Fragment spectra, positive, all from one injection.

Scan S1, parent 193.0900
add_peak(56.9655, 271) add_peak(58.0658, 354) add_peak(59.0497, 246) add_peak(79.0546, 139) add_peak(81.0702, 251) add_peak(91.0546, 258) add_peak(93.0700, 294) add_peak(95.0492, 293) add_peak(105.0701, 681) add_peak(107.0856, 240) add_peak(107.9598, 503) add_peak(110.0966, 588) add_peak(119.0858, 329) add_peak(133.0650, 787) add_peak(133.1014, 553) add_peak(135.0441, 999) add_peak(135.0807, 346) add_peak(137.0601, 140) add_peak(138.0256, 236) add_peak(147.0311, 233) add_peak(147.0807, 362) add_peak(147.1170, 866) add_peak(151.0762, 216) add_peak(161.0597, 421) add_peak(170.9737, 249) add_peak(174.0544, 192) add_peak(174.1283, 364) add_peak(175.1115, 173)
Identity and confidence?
By mass alone: 59.0497 C3H7O+. Retention time: 78 s.

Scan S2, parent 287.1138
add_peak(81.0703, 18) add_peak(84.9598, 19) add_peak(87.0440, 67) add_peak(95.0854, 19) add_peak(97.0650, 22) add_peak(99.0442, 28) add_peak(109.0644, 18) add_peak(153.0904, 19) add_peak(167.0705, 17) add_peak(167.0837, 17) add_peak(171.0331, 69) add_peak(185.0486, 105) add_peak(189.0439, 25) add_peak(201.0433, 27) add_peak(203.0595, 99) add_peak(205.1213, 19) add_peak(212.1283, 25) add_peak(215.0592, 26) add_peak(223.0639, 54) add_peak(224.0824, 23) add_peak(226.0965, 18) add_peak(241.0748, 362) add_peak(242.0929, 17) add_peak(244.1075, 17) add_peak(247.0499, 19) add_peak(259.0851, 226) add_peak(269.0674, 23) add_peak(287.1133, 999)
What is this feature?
Ion formula probably C14H15N4O3+. Retention time: 79 s.

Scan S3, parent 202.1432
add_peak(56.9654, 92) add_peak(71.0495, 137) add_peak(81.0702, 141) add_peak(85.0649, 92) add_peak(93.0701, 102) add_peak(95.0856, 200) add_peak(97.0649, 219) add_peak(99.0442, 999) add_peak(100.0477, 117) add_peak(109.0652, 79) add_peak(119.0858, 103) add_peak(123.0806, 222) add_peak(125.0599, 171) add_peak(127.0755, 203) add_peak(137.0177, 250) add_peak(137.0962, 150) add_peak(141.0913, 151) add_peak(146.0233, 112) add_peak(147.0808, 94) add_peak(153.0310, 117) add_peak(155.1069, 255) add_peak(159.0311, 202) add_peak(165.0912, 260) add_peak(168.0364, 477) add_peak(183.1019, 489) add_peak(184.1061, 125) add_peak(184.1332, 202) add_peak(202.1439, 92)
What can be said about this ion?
Ion formula probably C10H20NO3+. Retention time: 80 s.
Peak formulas, by exact mass: m/z 202.1439 C10H20NO3+ (precursor); m/z 184.1332 C10H18NO2+ loss of H2O; m/z 155.1069 C9H15O2+ loss of CH5NO; m/z 141.0913 C8H13O2+ loss of C2H7NO; m/z 137.0962 C9H13O+ loss of CH7NO2; m/z 127.0755 C7H11O2+ loss of C3H9NO; m/z 125.0599 C7H9O2+ loss of C3H11NO; m/z 119.0858 C9H11+ loss of CH9NO3; m/z 109.0652 C7H9O+ loss of C3H11NO2; m/z 99.0442 C5H7O2+; m/z 97.0649 C6H9O+; m/z 95.0856 C7H11+; m/z 93.0701 C7H9+; m/z 85.0649 C5H9O+; m/z 81.0702 C6H9+; m/z 71.0495 C4H7O+

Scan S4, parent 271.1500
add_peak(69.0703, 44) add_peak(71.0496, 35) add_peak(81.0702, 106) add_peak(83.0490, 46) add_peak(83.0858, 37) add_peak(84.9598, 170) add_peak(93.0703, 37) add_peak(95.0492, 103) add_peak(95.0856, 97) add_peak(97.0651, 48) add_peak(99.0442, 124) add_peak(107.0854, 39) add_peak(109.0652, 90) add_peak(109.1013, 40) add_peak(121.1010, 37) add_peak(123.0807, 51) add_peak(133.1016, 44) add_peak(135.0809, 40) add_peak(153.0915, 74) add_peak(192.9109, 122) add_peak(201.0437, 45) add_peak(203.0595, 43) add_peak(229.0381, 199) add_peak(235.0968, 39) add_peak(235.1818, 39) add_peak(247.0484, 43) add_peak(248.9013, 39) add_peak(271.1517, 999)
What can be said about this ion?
Ion formula probably C12H24NaO5+. A better scan would help confirm this. Retention time: 81 s.
Peak formulas, by exact mass: m/z 271.1517 C12H24NaO5+ (precursor); m/z 153.0915 C9H13O2+; m/z 109.1013 C8H13+; m/z 109.0652 C7H9O+; m/z 107.0854 C8H11+; m/z 99.0442 C5H7O2+; m/z 97.0651 C6H9O+; m/z 95.0856 C7H11+; m/z 95.0492 C6H7O+; m/z 93.0703 C7H9+; m/z 83.0858 C6H11+; m/z 83.0490 C5H7O+; m/z 81.0702 C6H9+; m/z 71.0496 C4H7O+; m/z 69.0703 C5H9+

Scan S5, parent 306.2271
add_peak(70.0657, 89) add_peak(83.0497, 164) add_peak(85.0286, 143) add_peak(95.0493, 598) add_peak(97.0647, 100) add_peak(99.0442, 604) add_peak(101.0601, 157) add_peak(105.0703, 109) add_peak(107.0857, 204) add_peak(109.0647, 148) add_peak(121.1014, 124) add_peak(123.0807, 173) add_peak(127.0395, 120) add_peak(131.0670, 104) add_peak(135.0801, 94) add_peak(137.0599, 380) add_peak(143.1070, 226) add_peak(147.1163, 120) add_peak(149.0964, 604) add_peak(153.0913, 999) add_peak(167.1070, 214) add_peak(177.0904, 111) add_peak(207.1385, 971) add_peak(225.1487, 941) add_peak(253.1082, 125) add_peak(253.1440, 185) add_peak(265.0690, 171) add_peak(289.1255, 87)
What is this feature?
Ion C15H32NO5+, likely [M+NH4]+ of C15H28O5; structure open. A better scan would help confirm this. Retention time: 82 s.
Peak formulas, by exact mass: m/z 225.1487 C13H21O3+ loss of C2H11NO2; m/z 207.1385 C13H19O2+ loss of C2H13NO3; m/z 167.1070 C10H15O2+; m/z 153.0913 C9H13O2+; m/z 149.0964 C10H13O+; m/z 147.1163 C11H15+; m/z 143.1070 C8H15O2+; m/z 137.0599 C8H9O2+; m/z 127.0395 C6H7O3+; m/z 109.0647 C7H9O+; m/z 107.0857 C8H11+; m/z 105.0703 C8H9+; m/z 101.0601 C5H9O2+; m/z 99.0442 C5H7O2+; m/z 97.0647 C6H9O+; m/z 95.0493 C6H7O+; m/z 85.0286 C4H5O2+; m/z 83.0497 C5H7O+

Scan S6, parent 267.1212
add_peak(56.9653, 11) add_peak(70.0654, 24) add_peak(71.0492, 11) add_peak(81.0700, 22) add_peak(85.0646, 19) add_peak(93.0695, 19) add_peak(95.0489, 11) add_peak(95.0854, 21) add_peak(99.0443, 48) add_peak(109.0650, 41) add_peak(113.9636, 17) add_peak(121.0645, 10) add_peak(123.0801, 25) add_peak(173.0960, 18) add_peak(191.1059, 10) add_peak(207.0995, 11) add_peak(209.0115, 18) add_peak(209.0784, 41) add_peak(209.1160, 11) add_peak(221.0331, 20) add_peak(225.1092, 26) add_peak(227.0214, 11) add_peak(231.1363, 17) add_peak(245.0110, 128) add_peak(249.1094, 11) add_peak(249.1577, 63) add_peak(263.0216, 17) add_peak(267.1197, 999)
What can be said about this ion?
By mass alone: 99.0443 C5H7O2+, 95.0854 C7H11+, 93.0695 C7H9+, 81.0700 C6H9+, 70.0654 C4H8N+. Retention time: 83 s.

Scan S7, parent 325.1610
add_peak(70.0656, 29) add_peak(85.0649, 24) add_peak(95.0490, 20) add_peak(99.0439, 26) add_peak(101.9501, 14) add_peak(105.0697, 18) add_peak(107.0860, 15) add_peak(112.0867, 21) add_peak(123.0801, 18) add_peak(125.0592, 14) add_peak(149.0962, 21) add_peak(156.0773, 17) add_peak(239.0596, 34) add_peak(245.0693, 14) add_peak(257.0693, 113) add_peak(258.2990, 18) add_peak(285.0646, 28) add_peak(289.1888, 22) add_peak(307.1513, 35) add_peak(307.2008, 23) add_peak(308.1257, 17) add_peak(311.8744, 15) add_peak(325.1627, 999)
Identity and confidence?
Losses from the precursor: H2O to 307.1513. By mass alone: 112.0867 C5H10N3+, 107.0860 C8H11+, 105.0697 C8H9+, 70.0656 C4H8N+. Retention time: 84 s.

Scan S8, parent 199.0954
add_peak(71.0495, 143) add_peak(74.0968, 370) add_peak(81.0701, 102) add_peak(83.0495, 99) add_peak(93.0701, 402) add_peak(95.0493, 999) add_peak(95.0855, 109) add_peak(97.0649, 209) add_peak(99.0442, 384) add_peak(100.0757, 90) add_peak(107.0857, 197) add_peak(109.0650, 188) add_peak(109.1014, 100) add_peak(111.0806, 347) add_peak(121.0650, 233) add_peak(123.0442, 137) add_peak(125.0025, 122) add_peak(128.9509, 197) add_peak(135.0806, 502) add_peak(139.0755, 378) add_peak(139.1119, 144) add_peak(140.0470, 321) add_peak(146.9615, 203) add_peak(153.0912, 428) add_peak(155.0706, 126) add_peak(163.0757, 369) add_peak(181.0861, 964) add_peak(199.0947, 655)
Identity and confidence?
Losses from the precursor: H2O to 181.0861, CH2O2 to 153.0912, C2H4O2 to 139.0755. By mass alone: 155.0706 C8H11O3+, 109.1014 C8H13+, 107.0857 C8H11+, 95.0855 C7H11+, 93.0701 C7H9+, 83.0495 C5H7O+, 81.0701 C6H9+, 71.0495 C4H7O+. Retention time: 84 s.

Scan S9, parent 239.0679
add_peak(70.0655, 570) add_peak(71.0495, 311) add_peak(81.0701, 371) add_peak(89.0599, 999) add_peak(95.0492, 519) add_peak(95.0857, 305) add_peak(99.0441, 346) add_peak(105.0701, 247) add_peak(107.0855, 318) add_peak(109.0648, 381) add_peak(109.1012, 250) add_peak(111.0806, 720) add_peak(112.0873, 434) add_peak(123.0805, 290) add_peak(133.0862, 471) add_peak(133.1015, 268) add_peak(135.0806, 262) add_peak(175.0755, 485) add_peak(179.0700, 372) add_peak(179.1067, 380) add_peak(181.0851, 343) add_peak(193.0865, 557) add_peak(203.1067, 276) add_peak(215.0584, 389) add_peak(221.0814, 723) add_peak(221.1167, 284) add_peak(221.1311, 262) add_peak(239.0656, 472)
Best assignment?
By mass alone: 105.0701 C8H9+, 95.0857 C7H11+, 89.0599 C4H9O2+, 81.0701 C6H9+, 71.0495 C4H7O+, 70.0655 C4H8N+. Retention time: 85 s.

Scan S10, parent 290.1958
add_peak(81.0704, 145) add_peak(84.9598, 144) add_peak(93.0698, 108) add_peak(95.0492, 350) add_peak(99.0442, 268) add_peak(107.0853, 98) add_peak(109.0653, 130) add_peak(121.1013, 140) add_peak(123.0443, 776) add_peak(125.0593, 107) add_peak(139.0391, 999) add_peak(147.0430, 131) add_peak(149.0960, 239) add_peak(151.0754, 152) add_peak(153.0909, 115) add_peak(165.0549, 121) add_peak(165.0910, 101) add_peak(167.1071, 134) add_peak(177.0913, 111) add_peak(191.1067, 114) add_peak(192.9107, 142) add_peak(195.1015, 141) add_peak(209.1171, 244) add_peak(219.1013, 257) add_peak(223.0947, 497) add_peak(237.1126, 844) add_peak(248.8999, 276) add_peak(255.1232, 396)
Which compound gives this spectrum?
By mass alone: 81.0704 C6H9+. Retention time: 86 s.

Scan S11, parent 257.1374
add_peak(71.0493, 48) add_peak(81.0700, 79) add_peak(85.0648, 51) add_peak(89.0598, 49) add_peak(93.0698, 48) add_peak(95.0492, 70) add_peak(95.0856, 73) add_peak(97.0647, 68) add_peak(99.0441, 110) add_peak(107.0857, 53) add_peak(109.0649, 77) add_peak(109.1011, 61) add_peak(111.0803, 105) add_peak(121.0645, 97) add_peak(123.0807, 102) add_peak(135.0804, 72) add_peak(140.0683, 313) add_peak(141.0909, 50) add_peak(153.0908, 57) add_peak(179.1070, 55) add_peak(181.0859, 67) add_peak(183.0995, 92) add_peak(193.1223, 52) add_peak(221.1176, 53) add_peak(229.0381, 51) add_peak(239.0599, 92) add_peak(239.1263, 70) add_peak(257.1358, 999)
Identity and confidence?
Losses from the precursor: H2O to 239.1263, 2 H2O to 221.1176, C6H10O4 to 111.0803, C6H10O5 to 95.0856. By mass alone: 109.1011 C8H13+, 107.0857 C8H11+, 95.0856 C7H11+, 93.0698 C7H9+, 89.0598 C4H9O2+, 81.0700 C6H9+. Retention time: 86 s.

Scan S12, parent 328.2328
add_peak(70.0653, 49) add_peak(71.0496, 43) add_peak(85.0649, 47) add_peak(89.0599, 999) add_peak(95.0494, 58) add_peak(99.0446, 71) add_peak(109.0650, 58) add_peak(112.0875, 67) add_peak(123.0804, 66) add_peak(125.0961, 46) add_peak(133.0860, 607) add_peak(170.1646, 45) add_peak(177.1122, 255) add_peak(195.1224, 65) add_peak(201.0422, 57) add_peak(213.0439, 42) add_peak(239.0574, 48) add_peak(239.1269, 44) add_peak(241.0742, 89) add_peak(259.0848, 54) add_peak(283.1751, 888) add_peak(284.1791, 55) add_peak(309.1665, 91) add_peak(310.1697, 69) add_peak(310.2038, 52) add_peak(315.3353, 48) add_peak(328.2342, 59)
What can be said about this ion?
[M+NH4]+ of C14H30O7; best candidate, uncertain: CCOCCOCCOCCOCCOCCOCCO. Retention time: 87 s.
Peak formulas, by exact mass: m/z 328.2342 C14H34NO7+ (precursor); m/z 283.1751 C12H27O7+ loss of C2H7N; m/z 195.1224 C8H19O5+; m/z 177.1122 C8H17O4+; m/z 109.0650 C7H9O+; m/z 99.0446 C5H7O2+; m/z 95.0494 C6H7O+; m/z 89.0599 C4H9O2+; m/z 85.0649 C5H9O+; m/z 71.0496 C4H7O+
Chance of each structure for C14H30O7 [M+NH4]+: CCOCCOCCOCCOCCOCCOCCO (60%); something else (40%)

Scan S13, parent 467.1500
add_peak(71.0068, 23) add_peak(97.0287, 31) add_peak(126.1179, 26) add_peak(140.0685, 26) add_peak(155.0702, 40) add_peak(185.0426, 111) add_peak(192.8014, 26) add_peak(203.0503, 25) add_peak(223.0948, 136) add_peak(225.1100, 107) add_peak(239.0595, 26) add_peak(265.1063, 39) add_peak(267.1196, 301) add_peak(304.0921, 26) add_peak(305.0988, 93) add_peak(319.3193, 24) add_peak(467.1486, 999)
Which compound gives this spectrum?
Losses from the precursor: C6H10O5 to 305.0988. By mass alone: 97.0287 C5H5O2+. Retention time: 87 s.

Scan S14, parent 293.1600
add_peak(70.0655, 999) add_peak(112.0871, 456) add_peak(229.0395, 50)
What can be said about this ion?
Candidate ion formulas, none certain: C14H21N4O3+ (88% of fragment height). By mass alone: 70.0655 C4H8N+. Retention time: 88 s.

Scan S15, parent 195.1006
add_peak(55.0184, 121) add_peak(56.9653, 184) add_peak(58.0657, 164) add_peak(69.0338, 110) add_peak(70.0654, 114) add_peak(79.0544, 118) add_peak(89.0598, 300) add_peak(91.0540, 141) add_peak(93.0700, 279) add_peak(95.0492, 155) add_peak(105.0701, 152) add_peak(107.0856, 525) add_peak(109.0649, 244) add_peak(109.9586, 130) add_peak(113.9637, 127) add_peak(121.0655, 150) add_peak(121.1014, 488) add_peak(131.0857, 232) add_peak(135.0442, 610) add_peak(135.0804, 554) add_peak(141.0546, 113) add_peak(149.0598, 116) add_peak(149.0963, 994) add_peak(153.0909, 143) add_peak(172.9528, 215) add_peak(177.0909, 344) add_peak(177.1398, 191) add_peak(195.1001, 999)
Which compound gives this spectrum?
Losses from the precursor: H2O to 177.0909, C2H2O to 153.0909, CH2O2 to 149.0963, CH2O2 + H2O to 131.0857. By mass alone: 131.0857 C10H11+, 121.0655 C8H9O+, 107.0856 C8H11+, 105.0701 C8H9+, 93.0700 C7H9+, 91.0540 C7H7+, 89.0598 C4H9O2+, 79.0544 C6H7+, 70.0654 C4H8N+, 69.0338 C4H5O+, 58.0657 C3H8N+, 55.0184 C3H3O+. Retention time: 89 s.

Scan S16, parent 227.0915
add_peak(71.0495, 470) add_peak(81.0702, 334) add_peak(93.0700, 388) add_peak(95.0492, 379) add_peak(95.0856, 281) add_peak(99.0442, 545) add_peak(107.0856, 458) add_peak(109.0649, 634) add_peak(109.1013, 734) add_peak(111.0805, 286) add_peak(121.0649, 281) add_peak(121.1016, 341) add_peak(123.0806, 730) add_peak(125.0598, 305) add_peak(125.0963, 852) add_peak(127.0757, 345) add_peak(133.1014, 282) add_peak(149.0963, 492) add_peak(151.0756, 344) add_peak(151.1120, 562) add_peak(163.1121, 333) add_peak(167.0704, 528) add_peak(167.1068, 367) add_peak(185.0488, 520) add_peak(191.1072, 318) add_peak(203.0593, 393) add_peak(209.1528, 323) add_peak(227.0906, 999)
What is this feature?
Ion C11H15O5+, likely [M+H]+ of C11H14O5; structure open. A better scan would help confirm this. Retention time: 89 s.
Peak formulas, by exact mass: m/z 227.0906 C11H15O5+ (precursor); m/z 167.0704 C9H11O3+ loss of C2H4O2; m/z 151.0756 C9H11O2+ loss of C2H4O3; m/z 149.0963 C10H13O+ loss of CH2O4; m/z 127.0757 C7H11O2+; m/z 125.0598 C7H9O2+; m/z 121.0649 C8H9O+; m/z 111.0805 C7H11O+; m/z 109.1013 C8H13+; m/z 109.0649 C7H9O+; m/z 107.0856 C8H11+; m/z 99.0442 C5H7O2+; m/z 95.0856 C7H11+; m/z 95.0492 C6H7O+; m/z 93.0700 C7H9+; m/z 81.0702 C6H9+; m/z 71.0495 C4H7O+
Chance of each structure for C11H14O5 [M+H]+: COc1cc(C(=O)CCO)cc(OC)c1O (22%); 3-hydroxy-1-(2-hydroxy-4,5-dimethoxyphenyl)propan-1-one, COc1cc(O)c(C(=O)CCO)cc1OC (20%); 3-hydroxy-1-(2-hydroxy-4,6-dimethoxyphenyl)propan-1-one, COc1cc(O)c(C(=O)CCO)c(OC)c1 (5%); 3-hydroxy-1-(3-hydroxy-4,5-dimethoxyphenyl)propan-1-one, COc1cc(C(=O)CCO)cc(O)c1OC (3%); something else (50%)

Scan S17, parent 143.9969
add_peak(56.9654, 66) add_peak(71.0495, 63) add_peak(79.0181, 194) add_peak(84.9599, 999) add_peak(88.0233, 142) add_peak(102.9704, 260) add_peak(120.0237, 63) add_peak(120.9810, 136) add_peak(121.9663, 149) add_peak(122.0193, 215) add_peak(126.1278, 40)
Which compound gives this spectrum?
Reads as inorganic or metal-containing ion. A better scan would help confirm this. Retention time: 91 s.

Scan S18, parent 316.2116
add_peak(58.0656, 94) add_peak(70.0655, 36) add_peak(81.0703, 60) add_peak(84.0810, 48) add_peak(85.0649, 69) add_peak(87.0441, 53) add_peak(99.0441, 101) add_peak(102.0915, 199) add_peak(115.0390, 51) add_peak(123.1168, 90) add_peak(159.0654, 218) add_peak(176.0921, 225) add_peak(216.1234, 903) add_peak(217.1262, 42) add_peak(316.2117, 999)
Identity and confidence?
[M+H]+ of C16H29NO5; best candidate, uncertain: COC(=O)CCC(=O)OCCN1C(C)(C)CC(O)CC1(C)C. Retention time: 91 s.
Peak formulas, by exact mass: m/z 316.2117 C16H30NO5+ (precursor); m/z 216.1234 C10H18NO4+; m/z 176.0921 C7H14NO4+; m/z 159.0654 C7H11O4+; m/z 123.1168 C9H15+; m/z 115.0390 C5H7O3+; m/z 102.0915 C5H12NO+; m/z 99.0441 C5H7O2+; m/z 87.0441 C4H7O2+; m/z 85.0649 C5H9O+; m/z 84.0810 C5H10N+; m/z 81.0703 C6H9+; m/z 70.0655 C4H8N+; m/z 58.0656 C3H8N+
Chance of each structure for C16H29NO5 [M+H]+: COC(=O)CCC(=O)OCCN1C(C)(C)CC(O)CC1(C)C (64%); C=C(CC(=O)OC)OOCCN1C(C)(C)CC(O)CC1(C)C (6%); COC(=O)CCC(=O)OCCN1C(C)(C)CCC(O)C1(C)C (3%); something else (27%)

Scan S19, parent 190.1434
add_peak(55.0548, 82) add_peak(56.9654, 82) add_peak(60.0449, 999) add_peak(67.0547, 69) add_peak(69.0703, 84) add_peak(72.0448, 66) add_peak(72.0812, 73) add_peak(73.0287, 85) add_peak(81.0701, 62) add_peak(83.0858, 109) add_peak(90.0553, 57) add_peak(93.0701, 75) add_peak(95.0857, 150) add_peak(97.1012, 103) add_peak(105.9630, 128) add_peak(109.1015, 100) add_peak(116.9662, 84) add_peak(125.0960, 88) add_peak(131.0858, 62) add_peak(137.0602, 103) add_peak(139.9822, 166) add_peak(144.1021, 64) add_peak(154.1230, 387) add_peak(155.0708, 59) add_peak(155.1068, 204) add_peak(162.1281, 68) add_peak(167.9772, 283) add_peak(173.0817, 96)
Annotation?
Ion C9H20NO3+, likely [M+H]+ of C9H19NO3; structure open. Retention time: 92 s.
Peak formulas, by exact mass: m/z 155.1068 C9H15O2+ loss of H2O + NH3; m/z 154.1230 C9H16NO+ loss of 2 H2O; m/z 144.1021 C7H14NO2+ loss of C2H6O; m/z 109.1015 C8H13+ loss of CH7NO3; m/z 97.1012 C7H13+ loss of C2H7NO3; m/z 95.0857 C7H11+ loss of C2H9NO3; m/z 93.0701 C7H9+ loss of C2H11NO3; m/z 90.0553 C3H8NO2+; m/z 83.0858 C6H11+; m/z 81.0701 C6H9+; m/z 73.0287 C3H5O2+; m/z 72.0812 C4H10N+; m/z 72.0448 C3H6NO+; m/z 69.0703 C5H9+; m/z 67.0547 C5H7+; m/z 60.0449 C2H6NO+; m/z 55.0548 C4H7+

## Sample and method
Species: Homo sapiens
Mass spectrometer: Q Exactive
Study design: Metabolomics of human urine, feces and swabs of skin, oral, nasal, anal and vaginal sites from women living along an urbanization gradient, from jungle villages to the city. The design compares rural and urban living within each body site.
Run details: method: C18 positive ESI, Q Exactive; material: oral cavity; extract: ethanol-water (9:1); clinical group: healthy
Study: Amerindians UrbanizationGradient
Tags: feces, urine, skin, urban
